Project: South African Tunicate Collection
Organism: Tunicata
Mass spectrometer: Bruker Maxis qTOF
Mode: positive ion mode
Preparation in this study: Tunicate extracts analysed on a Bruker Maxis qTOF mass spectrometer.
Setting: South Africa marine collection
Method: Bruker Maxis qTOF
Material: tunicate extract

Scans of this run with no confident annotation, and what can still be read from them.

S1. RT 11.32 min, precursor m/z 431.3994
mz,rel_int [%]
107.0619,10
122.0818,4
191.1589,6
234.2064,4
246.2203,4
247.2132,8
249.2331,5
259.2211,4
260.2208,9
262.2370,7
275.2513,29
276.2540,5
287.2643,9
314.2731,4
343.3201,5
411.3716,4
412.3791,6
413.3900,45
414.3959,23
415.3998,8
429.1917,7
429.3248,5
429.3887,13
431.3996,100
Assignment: Mass differences fit H2O to 413.3900. By mass alone: 122.0818 C4H12NO3+. No formula scored well. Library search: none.

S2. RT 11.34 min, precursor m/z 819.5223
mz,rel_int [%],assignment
184.0760,11,
213.0926,6,C14H13O2+
231.1025,7,C14H15O3+
241.0840,8,C13H14NaO3+
259.0972,15,C15H15O4+
261.1102,7,C13H18NaO4+
277.1078,20,C15H17O5+
283.1174,10,
287.0926,11,C16H15O5+
293.1737,8,
295.1163,7,
305.1032,18,C16H17O6+
323.1148,52,C16H19O7+
324.1182,13,
362.1635,10,
379.1773,10,C20H27O7+
644.4140,7,
647.3773,11,C34H56NaO10+
699.4849,9,
707.3978,6,C36H60NaO12+
756.5378,13,
759.5008,25,C42H72NaO10+
760.5083,15,
761.5173,9,
762.5109,6,
816.5605,32,
817.5666,28,
819.5258,100,C44H76NaO12+ precursor
Assignment: Likely formula C44H76O12 ([M+Na]+, ion C44H76NaO12+). Confidence 0.77.

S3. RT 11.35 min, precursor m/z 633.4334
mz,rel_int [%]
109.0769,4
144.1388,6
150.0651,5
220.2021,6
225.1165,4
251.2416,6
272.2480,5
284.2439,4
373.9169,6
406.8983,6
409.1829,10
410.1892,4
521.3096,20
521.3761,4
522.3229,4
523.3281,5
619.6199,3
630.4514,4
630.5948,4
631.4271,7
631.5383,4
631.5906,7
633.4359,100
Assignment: Ion formula probably C35H62NaO8+.

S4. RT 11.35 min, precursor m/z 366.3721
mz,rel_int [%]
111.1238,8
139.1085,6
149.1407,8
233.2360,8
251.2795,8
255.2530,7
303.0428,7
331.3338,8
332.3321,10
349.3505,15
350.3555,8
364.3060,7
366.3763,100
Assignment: Ion formula probably C24H48NO+.

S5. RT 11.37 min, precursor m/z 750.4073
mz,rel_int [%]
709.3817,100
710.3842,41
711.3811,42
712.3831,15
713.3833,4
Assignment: Tentative formulas, best first: C39H60NO13+ 0.13. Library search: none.

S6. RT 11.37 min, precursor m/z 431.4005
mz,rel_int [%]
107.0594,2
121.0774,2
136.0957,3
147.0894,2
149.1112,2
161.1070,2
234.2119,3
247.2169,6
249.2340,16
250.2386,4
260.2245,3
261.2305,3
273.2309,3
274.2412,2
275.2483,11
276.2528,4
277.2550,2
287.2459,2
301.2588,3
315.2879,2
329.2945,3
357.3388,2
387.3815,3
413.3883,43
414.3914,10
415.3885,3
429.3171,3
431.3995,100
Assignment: Tentative formulas, best first: C28H51N2O+ 0.83. If right, neutral C28H50N2O, [M+H]+. Under C28H51N2O+: peaks explained: 413.3883 C28H49N2+, 329.2945 C22H37N2+, 275.2483 C18H31N2+, 273.2309 C18H29N2+, 249.2340 C16H29N2+, 247.2169 C16H27N2+, 161.1070 C10H13N2+, 121.0774 C7H9N2+, 107.0594 C6H7N2+. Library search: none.

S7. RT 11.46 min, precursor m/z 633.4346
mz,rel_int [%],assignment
126.0936,4,
201.1647,3,C15H21+
295.1869,3,C15H28NaO4+
353.1282,4,
353.2299,3,C18H34NaO5+
354.2265,3,
391.1823,3,
409.1798,11,
410.1927,4,
411.1976,5,C19H32NaO8+
447.2456,6,
448.2367,6,
465.2607,12,
466.2391,3,
467.2722,5,
521.3099,29,C27H46NaO8+
522.3186,15,
523.3237,9,
524.3280,4,
577.3699,4,C31H54NaO8+
579.3834,3,C31H56NaO8+
618.6052,3,
621.5314,4,
631.4323,8,
631.6140,4,
633.4339,100,C35H62NaO8+ precursor
Assignment: Ion formula probably C35H62NaO8+. This scan alone may not settle the call. Confidence 0.79.

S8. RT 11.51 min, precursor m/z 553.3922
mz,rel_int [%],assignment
263.1976,1,C15H28NaO2+
313.1823,17,
314.1845,3,
315.1779,1,
550.6259,2,
551.3974,1,
551.6310,1,
553.3903,100,C30H58NaO5S+ precursor
Assignment: Likely formula C30H58O5S ([M+Na]+, ion C30H58NaO5S+). Confidence 0.70.
Possible structures for C30H58O5S [M+Na]+ (probability): Didodecyl 3,3'-sulphinylbispropionate, CCCCCCCCCCCCOC(=O)CC[S+]([O-])CCC(=O)OCCCCCCCCCCCC, p=37% | other, p=63%

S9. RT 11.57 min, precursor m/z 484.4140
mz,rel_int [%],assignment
147.1153,4,
216.1346,6,
256.1694,7,C17H22NO+
270.1779,5,
312.2333,40,C21H30NO+
313.2367,8,
319.2755,4,
368.3332,5,C26H42N+
389.8056,4,
396.3242,11,C27H42NO+
397.3203,6,
410.3407,4,
414.2468,3,
424.3975,5,C30H50N+
452.3869,100,C31H50NO+
453.3910,32,
454.3888,9,
481.2624,4,
481.4173,4,
484.4116,21,C32H54NO2+ precursor
Assignment: Likely formula C32H53NO2 ([M+H]+, ion C32H54NO2+). Confidence 0.70.

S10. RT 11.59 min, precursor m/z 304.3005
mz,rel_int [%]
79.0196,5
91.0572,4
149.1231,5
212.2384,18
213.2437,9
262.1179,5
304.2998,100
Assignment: The ion is C21H38N+. This scan alone may not settle the call.

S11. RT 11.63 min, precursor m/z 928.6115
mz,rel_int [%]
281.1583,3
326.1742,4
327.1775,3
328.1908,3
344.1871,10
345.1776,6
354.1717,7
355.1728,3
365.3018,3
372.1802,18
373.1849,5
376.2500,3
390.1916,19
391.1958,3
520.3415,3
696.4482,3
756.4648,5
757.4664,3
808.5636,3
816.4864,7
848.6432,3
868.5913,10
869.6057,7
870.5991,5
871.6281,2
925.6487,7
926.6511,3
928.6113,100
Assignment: Mass differences fit C2H4O2 to 868.5913, HPO3 to 848.6432. No formula scored well. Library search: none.

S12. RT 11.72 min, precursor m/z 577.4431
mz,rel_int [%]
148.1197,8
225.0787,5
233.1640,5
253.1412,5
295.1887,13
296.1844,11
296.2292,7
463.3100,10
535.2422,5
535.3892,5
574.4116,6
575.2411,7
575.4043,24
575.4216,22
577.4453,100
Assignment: Ion formula probably C35H61O6+. This scan alone may not settle the call.

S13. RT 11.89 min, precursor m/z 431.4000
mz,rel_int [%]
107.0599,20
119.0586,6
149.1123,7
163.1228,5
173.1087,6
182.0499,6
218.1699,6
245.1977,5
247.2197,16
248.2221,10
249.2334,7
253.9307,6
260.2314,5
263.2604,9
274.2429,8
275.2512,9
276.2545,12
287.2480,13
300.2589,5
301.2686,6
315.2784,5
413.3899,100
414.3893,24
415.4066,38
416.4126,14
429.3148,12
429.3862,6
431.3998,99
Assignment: Mass differences fit H2O to 413.3899. Tentative formulas, best first: C28H51N2O+ 0.89. If right, neutral C28H50N2O, [M+H]+. Under C28H51N2O+: peaks explained: 413.3899 C28H49N2+, 315.2784 C21H35N2+, 287.2480 C19H31N2+, 249.2334 C16H29N2+, 173.1087 C11H13N2+, 163.1228 C10H15N2+, 107.0599 C6H7N2+. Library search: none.

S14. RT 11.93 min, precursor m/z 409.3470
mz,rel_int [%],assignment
121.0677,8,
143.0871,7,C11H11+
155.0853,9,C12H11+
157.1003,14,C12H13+
169.0977,9,
171.1157,7,
183.1165,18,C14H15+
185.1383,8,
195.1156,13,C15H15+
211.1476,9,C16H19+
213.1386,7,
214.1360,18,
215.1340,5,
225.1635,13,C17H21+
228.1535,9,
268.1798,11,
309.2643,8,
409.3487,100,C29H45O+ precursor
Assignment: Ion formula probably C29H45O+. Confidence 0.63.
Possible structures for C29H44O [M+H]+ (probability): COC1CCC2(C)C(=CC=C3C2=CCC2(C)C3CCC2C(C)C=CC(C)C(C)C)C1, p=13% | CCC(C=CC(C)C1CCC2C3=CC=C4CCCCC4(C)C3=CCC21C)C(C)CO, p=7% | Conicasterol B, C=C1C(O)CCC2(C)C3=CCC4(C)C(=CCC4C(C)CCC(C)C(C)C)C3=CCC12, p=6% | CC(C)C(C=CC(C)C1CCC2C3=CC=C4CCCCC4(C)C3=CCC21C)CCO, p=4% | CCC(C=CC(C)C1CCC2C3=CC=C4CC(O)CCC4(C)C3=CCC21C)C(C)C, p=4% | other, p=66%

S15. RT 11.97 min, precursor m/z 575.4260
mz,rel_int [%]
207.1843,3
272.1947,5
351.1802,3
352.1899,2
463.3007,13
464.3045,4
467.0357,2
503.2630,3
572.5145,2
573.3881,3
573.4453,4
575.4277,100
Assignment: Ion formula probably C33H60NaO6+. This scan alone may not settle the call.
